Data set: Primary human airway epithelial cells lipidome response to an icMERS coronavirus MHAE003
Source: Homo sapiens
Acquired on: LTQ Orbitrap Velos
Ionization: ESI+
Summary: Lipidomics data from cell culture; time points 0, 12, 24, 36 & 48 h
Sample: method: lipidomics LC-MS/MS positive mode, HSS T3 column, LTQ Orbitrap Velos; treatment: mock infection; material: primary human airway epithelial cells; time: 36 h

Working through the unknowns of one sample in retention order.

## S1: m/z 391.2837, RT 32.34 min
373.3618:12 373.3250:12 372.3256:60 264.1963:12 262.2167:16 149.0231:100[C8H5O3+] 137.1322:17[C10H17+] 123.1166:41[C9H15+] 121.1011:14[C9H13+] 111.1167:18[C8H15+] 109.1011:32[C8H13+] 107.0852:12[C8H11+] 97.1011:19[C7H13+] 95.0856:23[C7H11+]
Assignment: Ion formula probably C24H39O4+.

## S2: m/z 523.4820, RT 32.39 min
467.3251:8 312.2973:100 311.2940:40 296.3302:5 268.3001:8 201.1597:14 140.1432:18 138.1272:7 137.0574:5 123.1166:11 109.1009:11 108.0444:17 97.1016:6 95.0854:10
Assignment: Fragments with one fitting formula: 140.1432 C9H18N+, 123.1166 C9H15+, 109.1009 C8H13+, 97.1016 C7H13+, 95.0854 C7H11+.

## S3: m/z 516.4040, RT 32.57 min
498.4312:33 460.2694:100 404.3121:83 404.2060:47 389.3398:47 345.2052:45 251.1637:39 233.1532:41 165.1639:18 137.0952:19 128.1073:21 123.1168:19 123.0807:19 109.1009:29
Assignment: Fragments with one fitting formula: 165.1639 C12H21+, 123.1168 C9H15+, 109.1009 C8H13+.

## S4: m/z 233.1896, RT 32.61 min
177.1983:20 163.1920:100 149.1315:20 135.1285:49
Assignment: The ion is C16H25O+. A better scan would help confirm this. Much of the strong signal is not assigned to this ion.

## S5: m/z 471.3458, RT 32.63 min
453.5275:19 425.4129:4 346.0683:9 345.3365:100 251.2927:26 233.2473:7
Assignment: The ion is C30H47O4+. A better scan would help confirm this.

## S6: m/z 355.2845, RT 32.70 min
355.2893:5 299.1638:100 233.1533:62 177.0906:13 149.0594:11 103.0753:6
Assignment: Ion formula probably C21H39O4+. A better scan would help confirm this.

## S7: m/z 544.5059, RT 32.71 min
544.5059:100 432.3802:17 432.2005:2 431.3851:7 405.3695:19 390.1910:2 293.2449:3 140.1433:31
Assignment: Formula candidates: C36H66NO2+ (score 0.83, explains 72%). The first would be C36H65NO2 as [M+H]+. If C36H66NO2+: main product ions: 432.3802 C28H50NO2+, 431.3851 C29H51O2+, 405.3695 C27H49O2+, 293.2449 C19H33O2+, 140.1433 C9H18N+.

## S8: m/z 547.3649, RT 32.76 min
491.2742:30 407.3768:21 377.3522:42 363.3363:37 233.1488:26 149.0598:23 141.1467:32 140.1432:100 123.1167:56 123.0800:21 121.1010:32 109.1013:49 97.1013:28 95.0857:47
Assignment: Fragments with one fitting formula: 140.1432 C9H18N+, 123.1167 C9H15+, 121.1010 C9H13+, 109.1013 C8H13+, 97.1013 C7H13+, 95.0857 C7H11+.

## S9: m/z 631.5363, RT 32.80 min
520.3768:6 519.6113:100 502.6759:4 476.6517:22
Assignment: Reads as inorganic or metal-containing ion. A better scan would help confirm this.

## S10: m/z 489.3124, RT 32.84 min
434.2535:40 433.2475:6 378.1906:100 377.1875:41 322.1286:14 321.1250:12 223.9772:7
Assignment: The ion is C29H46O4P+. A better scan would help confirm this. Much of the strong signal is not assigned to this ion.

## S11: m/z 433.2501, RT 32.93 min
433.2459:5[C25H38O4P+ precursor] 377.1870:53[C21H30O4P+ (C4H8 lost)] 361.3571:11 321.1244:100[C17H22O4P+] 265.0619:61[C13H14O4P+] 149.0594:13 140.1431:4 137.1072:4 123.1165:6[C9H15+] 109.1010:8[C8H13+] 98.9840:16[H4O4P+] 95.0853:6[C7H11+]
Assignment: Likely formula C25H37O4P ([M+H]+, ion C25H38O4P+).

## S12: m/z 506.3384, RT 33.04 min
488.9453:100 394.2897:39 307.0715:35 196.1676:43 189.1982:32 173.9495:54 149.1313:29[C11H17+] 149.0596:30 140.1436:63 123.1165:64[C9H15+] 109.1005:54[C8H13+] 108.0444:73 107.0855:32[C8H11+] 95.0857:70[C7H11+]
Assignment: Ion formula probably C29H49NO4P+. This ion alone may not settle the call.

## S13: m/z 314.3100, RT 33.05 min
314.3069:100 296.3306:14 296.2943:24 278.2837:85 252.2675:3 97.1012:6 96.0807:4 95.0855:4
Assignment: Fragments with one fitting formula: 97.1012 C7H13+, 95.0855 C7H11+.

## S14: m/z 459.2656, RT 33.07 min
459.2645:9[C27H40O4P+ precursor] 403.2028:100[C23H32O4P+ (C4H8 lost)] 366.4095:7 347.1403:41[C19H24O4P+] 291.0774:6[C15H16O4P+]
Assignment: Ion formula probably C27H40O4P+.

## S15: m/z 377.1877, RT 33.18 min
377.1875:59[C21H30O4P+ precursor] 321.1249:100[C17H22O4P+ (C4H8 lost)] 302.1860:4 293.1850:4 265.0622:55[C13H14O4P+]
Assignment: Ion formula probably C21H30O4P+.
Ranked candidates for C21H29O4P [M+H]+: bis(4-tert-butylphenyl) methyl phosphate, COP(=O)(Oc1ccc(C(C)(C)C)cc1)Oc1ccc(C(C)(C)C)cc1 (0.10) | bis(2-tert-butylphenyl) methyl phosphate, COP(=O)(Oc1ccccc1C(C)(C)C)Oc1ccccc1C(C)(C)C (0.04) | something else (0.86)

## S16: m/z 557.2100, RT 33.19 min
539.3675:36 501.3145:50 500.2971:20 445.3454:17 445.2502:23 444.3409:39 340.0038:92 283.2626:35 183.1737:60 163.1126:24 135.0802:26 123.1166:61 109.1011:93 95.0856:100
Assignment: Fragments with one fitting formula: 163.1126 C11H15O+, 123.1166 C9H15+, 109.1011 C8H13+, 95.0856 C7H11+.

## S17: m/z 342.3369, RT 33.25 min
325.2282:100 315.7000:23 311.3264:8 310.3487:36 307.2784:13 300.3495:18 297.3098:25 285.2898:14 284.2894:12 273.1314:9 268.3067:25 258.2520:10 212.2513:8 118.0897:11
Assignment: The ion is C21H44NO2+. A better scan would help confirm this. Much of the strong signal is not assigned to this ion.

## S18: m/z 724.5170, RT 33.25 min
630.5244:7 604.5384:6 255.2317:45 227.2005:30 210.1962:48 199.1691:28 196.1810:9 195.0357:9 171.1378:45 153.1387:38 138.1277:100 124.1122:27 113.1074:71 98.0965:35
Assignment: Fragments with one fitting formula: 153.1387 C9H17N2+, 138.1277 C9H16N+, 124.1122 C8H14N+, 113.1074 C6H13N2+, 98.0965 C6H12N+.

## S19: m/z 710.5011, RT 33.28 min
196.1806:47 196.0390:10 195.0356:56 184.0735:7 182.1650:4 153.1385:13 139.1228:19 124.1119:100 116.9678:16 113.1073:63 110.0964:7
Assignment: Fragments with one fitting formula: 153.1385 C9H17N2+, 139.1228 C8H15N2+, 124.1119 C8H14N+, 113.1073 C6H13N2+, 110.0964 C7H12N+.

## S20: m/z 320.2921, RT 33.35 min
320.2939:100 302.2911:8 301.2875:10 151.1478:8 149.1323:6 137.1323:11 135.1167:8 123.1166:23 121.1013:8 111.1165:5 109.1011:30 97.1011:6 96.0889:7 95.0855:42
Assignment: Fragments with one fitting formula: 151.1478 C11H19+, 149.1323 C11H17+, 137.1323 C10H17+, 135.1167 C10H15+, 123.1166 C9H15+, 111.1165 C8H15+, 109.1011 C8H13+, 97.1011 C7H13+, 95.0855 C7H11+. Formula candidates: C21H38NO+ (score 0.18, explains 74%).

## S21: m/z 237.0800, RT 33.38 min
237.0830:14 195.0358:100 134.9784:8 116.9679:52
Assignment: Probably not a sample metabolite as such: calcium adduct ion, CaC8H21O3S+.

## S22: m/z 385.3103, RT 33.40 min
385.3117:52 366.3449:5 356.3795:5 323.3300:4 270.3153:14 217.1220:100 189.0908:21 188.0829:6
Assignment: Formula candidates: C26H41O2+ (score 0.48, explains 55%).

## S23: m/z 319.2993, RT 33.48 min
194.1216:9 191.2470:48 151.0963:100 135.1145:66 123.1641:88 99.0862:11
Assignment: The ion is C22H39O+. A better scan would help confirm this. Much of the strong signal is not assigned to this ion.

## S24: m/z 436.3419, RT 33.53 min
436.3432:100[C26H46NO4+ precursor] 418.3642:11 417.4200:12 380.2802:34[C22H38NO4+ (C4H8 lost)] 379.2764:27 296.2943:8[C19H38NO+] 280.2995:8[C19H38N+] 266.2845:8[C18H36N+] 226.2523:17[C15H32N+] 210.1488:8[C12H20NO2+] 152.1066:21[C9H14NO+] 123.1169:14[C9H15+] 122.0958:10[C8H12N+] 95.0854:13[C7H11+]
Assignment: Ion formula probably C26H46NO4+.

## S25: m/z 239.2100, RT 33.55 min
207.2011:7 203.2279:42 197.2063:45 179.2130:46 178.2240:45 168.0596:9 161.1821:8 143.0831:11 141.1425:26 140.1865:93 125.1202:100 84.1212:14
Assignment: The ion is C14H27N2O+. A better scan would help confirm this. Much of the strong signal is not assigned to this ion.

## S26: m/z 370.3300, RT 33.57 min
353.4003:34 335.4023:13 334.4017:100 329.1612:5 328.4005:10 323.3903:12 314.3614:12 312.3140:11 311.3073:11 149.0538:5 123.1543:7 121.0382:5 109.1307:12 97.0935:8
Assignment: Ion formula probably C22H44NO3+. A better scan would help confirm this. Much of the strong signal is not assigned to this ion.

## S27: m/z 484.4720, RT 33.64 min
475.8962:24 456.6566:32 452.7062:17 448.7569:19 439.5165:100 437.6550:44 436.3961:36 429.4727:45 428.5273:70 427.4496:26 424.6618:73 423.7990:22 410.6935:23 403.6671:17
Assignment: Ion formula probably C30H62NO3+. A better scan would help confirm this.

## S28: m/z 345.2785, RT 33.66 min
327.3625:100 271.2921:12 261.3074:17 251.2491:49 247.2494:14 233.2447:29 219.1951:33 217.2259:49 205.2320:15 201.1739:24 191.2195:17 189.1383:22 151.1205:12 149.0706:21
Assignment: The ion is C23H37O2+. A better scan would help confirm this. Much of the strong signal is not assigned to this ion.

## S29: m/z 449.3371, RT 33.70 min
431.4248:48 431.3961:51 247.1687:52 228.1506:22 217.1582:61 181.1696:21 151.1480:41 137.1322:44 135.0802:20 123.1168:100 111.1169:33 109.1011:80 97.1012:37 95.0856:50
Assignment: Fragments with one fitting formula: 151.1480 C11H19+, 137.1322 C10H17+, 123.1168 C9H15+, 111.1169 C8H15+, 109.1011 C8H13+, 97.1012 C7H13+, 95.0856 C7H11+. Formula candidates: C26H45N2O4+ (score 0.15, explains 85%).
